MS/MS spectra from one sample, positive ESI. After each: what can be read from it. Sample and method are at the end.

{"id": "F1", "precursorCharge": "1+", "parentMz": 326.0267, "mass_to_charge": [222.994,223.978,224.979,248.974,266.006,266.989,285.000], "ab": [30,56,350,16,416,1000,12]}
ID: Precursor loses C2H4O2 to 266.006. Formula candidates: C14H7F3NO5+ (score 0.33, explains 90%). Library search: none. RT = 81.7 min

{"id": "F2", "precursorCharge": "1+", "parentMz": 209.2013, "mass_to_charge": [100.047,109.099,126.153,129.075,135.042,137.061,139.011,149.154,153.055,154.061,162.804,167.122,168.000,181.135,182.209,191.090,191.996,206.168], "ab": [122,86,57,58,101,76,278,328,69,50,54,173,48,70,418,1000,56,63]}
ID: Ion formula C13H25N2+; adduct and structure open. This scan alone may not settle the call. Much of the strong signal is not assigned to this ion. RT = 81.7 min

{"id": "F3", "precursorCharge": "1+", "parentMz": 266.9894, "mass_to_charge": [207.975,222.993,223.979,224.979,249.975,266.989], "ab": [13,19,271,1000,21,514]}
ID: Reads as inorganic or metal-containing ion. RT = 81.9 min

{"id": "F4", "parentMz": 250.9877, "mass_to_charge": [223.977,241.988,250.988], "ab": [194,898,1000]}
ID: Reads as inorganic or metal-containing ion. This scan alone may not settle the call. RT = 82.3 min

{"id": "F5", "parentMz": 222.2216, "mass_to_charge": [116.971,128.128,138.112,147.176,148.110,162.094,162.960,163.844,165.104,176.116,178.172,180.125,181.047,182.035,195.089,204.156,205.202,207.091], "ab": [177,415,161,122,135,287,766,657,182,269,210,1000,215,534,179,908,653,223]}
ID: Ion formula probably C15H28N+. Much of the strong signal is not assigned to this ion. RT = 82.3 min

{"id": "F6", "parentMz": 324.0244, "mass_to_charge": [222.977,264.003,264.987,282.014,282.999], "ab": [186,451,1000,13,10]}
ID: Precursor loses C2H4O2 to 264.003. Formula candidates: C8H16KNO8P+ (score 0.71, explains 100%). Top candidate: [M+K]+ of C8H16NO8P. Assuming C8H16KNO8P+: fragments: 264.987 C6H11KO7P+, 264.003 C6H12KNO6P+, 222.977 C4H9KO6P+. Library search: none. RT = 82.4 min

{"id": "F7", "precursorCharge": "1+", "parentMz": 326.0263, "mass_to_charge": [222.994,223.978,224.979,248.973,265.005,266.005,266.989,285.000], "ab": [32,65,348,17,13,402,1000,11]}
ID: Precursor loses C2H4O2 to 266.005. Formula candidates: C14H7F3NO5+ (score 0.15, explains 86%). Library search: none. RT = 82.7 min

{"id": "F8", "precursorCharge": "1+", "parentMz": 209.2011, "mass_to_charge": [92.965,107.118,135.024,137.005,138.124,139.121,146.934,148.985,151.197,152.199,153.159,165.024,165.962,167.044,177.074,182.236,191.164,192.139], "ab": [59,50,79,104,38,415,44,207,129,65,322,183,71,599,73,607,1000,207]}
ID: Ion formula C13H25N2+; adduct and structure open. This scan alone may not settle the call. Much of the strong signal is not assigned to this ion. RT = 82.8 min

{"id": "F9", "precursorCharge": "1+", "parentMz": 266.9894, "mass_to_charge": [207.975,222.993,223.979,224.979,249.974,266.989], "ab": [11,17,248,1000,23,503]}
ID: Reads as inorganic or metal-containing ion. RT = 83.0 min

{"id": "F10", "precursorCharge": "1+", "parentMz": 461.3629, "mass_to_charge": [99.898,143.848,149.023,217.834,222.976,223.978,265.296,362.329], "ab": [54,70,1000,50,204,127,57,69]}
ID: Likely formula C29H48O4 ([M+H]+, ion C29H49O4+). Likely class: Benzene and substituted derivatives. RT = 83.0 min.
Peaks:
149.023 C8H5O3+
Candidates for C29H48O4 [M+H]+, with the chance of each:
0.15 1-O-decyl 2-O-undecyl benzene-1,2-dicarboxylate, CCCCCCCCCCCOC(=O)c1ccccc1C(=O)OCCCCCCCCCC
0.05 2-henicosoxycarbonylbenzoic acid, CCCCCCCCCCCCCCCCCCCCCOC(=O)c1ccccc1C(=O)O
0.04 1-O-octyl 2-O-tridecyl benzene-1,2-dicarboxylate, CCCCCCCCCCCCCOC(=O)c1ccccc1C(=O)OCCCCCCCC
0.76 none of these

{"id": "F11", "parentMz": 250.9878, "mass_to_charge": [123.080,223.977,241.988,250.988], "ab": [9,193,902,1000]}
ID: Reads as inorganic or metal-containing ion. RT = 83.3 min

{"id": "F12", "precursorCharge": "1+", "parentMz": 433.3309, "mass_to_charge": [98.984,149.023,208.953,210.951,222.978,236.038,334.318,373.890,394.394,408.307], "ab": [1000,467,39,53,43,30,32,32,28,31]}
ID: Ion formula probably C27H45O4+. Much of the strong signal is not assigned to this ion. RT = 83.3 min

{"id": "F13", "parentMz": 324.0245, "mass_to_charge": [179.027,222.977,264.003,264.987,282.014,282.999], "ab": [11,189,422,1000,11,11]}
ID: Precursor loses C2H4O2 to 264.003. Formula candidates: C11H12NNaO7P+ (score 0.44, explains 96%). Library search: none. RT = 83.4 min

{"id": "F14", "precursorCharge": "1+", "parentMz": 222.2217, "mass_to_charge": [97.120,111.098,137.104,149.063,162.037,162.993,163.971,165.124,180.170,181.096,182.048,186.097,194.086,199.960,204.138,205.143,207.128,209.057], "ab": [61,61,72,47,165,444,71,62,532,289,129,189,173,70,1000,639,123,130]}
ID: Ion formula probably C15H28N+. Much of the strong signal is not assigned to this ion. RT = 83.5 min

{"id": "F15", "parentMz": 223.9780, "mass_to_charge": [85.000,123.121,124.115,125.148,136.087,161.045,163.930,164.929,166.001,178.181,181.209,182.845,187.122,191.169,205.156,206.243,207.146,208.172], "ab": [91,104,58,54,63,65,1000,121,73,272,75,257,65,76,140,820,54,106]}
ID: Reads as inorganic or metal-containing ion. This scan alone may not settle the call. RT = 83.7 min

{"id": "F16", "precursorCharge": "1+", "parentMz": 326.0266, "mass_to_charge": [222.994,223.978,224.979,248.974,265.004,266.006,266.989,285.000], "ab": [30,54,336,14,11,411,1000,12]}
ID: Precursor loses C2H4O2 to 266.006. Formula candidates: C14H7F3NO5+ (score 0.30, explains 87%). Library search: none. RT = 83.8 min

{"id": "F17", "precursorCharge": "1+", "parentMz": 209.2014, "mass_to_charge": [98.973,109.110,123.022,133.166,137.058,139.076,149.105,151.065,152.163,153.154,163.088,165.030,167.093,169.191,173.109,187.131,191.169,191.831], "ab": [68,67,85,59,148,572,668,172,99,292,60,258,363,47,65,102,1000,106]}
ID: Ion formula C13H25N2+; adduct and structure open. This scan alone may not settle the call. Much of the strong signal is not assigned to this ion. RT = 83.8 min

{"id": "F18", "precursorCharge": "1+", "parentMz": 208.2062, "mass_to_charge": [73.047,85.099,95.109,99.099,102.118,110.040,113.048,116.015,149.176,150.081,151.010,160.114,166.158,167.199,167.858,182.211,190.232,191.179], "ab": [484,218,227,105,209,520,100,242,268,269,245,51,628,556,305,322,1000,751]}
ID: Ion formula probably C14H26N+. Much of the strong signal is not assigned to this ion. RT = 83.8 min

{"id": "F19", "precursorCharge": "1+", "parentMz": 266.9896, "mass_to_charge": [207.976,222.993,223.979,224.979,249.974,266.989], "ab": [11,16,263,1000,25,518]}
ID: Reads as inorganic or metal-containing ion. RT = 84.0 min

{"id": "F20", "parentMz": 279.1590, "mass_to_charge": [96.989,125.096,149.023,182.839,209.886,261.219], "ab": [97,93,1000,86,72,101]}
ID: Likely formula C16H22O4 ([M+H]+, ion C16H23O4+). Likely class: Benzene and substituted derivatives. RT = 84.3 min.
Peaks:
125.096 C8H13O+ (loss of C8H10O3)
149.023 C8H5O3+ (loss of C8H18O)
Candidates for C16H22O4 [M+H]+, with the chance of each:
0.30 Dibutyl phthalate, CCCCOC(=O)c1ccccc1C(=O)OCCCC
0.07 Diisobutyl phthalate, CC(C)COC(=O)c1ccccc1C(=O)OCC(C)C
0.05 MEHP, CCCCC(CC)COC(=O)c1ccccc1C(=O)O
0.58 none of these

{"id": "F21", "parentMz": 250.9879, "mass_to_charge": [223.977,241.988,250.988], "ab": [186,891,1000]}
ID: Reads as inorganic or metal-containing ion. RT = 84.4 min

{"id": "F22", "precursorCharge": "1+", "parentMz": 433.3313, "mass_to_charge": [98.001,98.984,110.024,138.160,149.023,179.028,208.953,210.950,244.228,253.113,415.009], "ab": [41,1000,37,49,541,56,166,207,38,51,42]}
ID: Ion formula probably C27H45O4+. Much of the strong signal is not assigned to this ion. RT = 84.4 min

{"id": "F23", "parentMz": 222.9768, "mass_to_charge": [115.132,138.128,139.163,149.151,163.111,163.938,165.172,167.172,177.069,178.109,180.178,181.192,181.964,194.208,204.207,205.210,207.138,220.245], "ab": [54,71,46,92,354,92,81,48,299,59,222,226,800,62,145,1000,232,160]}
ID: Reads as inorganic or metal-containing ion. This scan alone may not settle the call. RT = 84.6 min

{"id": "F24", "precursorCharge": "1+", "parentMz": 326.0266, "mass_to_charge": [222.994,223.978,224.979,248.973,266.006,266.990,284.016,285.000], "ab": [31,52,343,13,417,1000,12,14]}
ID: Precursor loses C2H4O2 to 266.006. Formula candidates: C14H7F3NO5+ (score 0.33, explains 90%). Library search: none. RT = 84.8 min

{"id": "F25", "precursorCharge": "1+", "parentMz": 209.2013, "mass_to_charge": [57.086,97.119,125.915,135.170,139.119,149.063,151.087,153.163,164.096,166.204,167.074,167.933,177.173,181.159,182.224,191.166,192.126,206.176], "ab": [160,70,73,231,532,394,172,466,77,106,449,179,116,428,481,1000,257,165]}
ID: Ion formula probably C13H25N2+. Much of the strong signal is not assigned to this ion. RT = 84.9 min

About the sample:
Species: Homo sapiens
MS platform: LTQ Orbitrap Velos
Sample metadata: treatment: mock infection (no virus); time: 36 h; method: lipidomics LC-MS/MS, positive mode, HSS T3, LTQ Orbitrap Velos; material: primary lung fibroblasts
Title: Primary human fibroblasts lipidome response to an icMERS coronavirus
